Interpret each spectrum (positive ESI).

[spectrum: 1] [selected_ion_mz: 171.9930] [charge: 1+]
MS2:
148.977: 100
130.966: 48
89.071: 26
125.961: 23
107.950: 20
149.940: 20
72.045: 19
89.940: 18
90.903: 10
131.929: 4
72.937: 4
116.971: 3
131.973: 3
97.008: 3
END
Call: Likely inorganic or metal-containing ion. Retention time: 1.2 min.

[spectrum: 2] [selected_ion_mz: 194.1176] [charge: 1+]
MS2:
194.117: 100 C11H16NO2+ (precursor)
135.044: 62 C8H7O2+ (C3H9N lost)
58.066: 17 C3H8N+
136.048: 4
176.107: 2
71.952: 2
107.049: 2
END
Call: Tentatively (4-carboxyphenyl)methyl-trimethylazanium, C[N+](C)(C)Cc1ccc(C(=O)O)cc1 or a related isomer (C11H16NO2, [M]+). Retention time: 1.1 min.
Chance of each structure for C11H16NO2 [M]+: (4-carboxyphenyl)methyl-trimethylazanium, C[N+](C)(C)Cc1ccc(C(=O)O)cc1 0.39; (3-carboxyphenyl)methyl-trimethylazanium, C[N+](C)(C)Cc1cccc(C(=O)O)c1 0.06; other 0.55

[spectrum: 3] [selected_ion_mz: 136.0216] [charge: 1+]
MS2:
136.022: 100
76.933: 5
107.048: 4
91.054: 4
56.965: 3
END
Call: Likely inorganic or metal-containing ion. Retention time: 1.1 min.

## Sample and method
Source: Homo sapiens
Acquired on: Q Exactive
Preparation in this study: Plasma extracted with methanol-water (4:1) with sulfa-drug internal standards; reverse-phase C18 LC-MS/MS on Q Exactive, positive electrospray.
Material: blood plasma
Clinical group: healthy baseline
Sampling clock time: 8:05
Method: C18 positive mode Q Exactive
Extract: methanol-water (4:1)
Time: Visit2
Title: ONR Primary - Human-Plasma
